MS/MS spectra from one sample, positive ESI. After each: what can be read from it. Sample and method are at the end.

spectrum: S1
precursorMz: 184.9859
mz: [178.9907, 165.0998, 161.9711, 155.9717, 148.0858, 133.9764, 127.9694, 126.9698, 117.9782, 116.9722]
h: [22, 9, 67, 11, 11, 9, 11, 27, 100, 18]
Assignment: Reads as inorganic or metal-containing ion. RT 12.7 min.

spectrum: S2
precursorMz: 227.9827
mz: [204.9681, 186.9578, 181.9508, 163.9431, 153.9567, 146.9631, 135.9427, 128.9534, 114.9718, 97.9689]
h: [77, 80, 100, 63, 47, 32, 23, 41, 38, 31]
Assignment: Reads as inorganic or metal-containing ion. RT 13.0 min.

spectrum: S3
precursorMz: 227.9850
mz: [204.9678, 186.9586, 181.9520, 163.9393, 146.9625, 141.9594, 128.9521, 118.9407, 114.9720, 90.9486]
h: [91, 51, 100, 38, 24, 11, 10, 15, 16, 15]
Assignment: Reads as inorganic or metal-containing ion. RT 13.0 min.

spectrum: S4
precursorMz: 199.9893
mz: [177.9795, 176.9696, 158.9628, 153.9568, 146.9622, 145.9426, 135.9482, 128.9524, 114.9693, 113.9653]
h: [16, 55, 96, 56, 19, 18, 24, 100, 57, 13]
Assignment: Reads as inorganic or metal-containing ion. RT 13.0 min.

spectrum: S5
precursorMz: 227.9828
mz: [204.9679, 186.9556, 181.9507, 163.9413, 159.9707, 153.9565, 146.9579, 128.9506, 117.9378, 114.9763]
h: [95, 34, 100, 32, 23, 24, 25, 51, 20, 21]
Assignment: Reads as inorganic or metal-containing ion. RT 13.0 min.

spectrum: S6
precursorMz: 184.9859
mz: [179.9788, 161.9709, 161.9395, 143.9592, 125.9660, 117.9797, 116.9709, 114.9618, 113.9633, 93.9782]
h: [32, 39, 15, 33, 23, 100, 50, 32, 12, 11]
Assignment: Reads as inorganic or metal-containing ion. RT 12.7 min.

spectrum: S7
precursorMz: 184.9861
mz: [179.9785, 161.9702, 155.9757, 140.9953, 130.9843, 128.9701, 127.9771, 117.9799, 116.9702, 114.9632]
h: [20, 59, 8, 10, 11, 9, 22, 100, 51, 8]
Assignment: Reads as inorganic or metal-containing ion. RT 12.8 min.

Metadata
Organism or sample type: Homo sapiens
Acquired on: maXis
Study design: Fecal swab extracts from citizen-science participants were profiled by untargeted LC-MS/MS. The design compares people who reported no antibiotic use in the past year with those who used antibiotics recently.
Preparation in this study: Swab heads extracted with 90% ethanol, sonicated, dried and resuspended; RP-HPLC (Kinetex C18) with Bruker Impact HD qTOF, positive ESI, data-dependent MS/MS, 13 min gradient.
Sample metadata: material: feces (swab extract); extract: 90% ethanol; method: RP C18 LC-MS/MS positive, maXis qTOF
Data set: AMG 500 antibiotics 09222016
MassIVE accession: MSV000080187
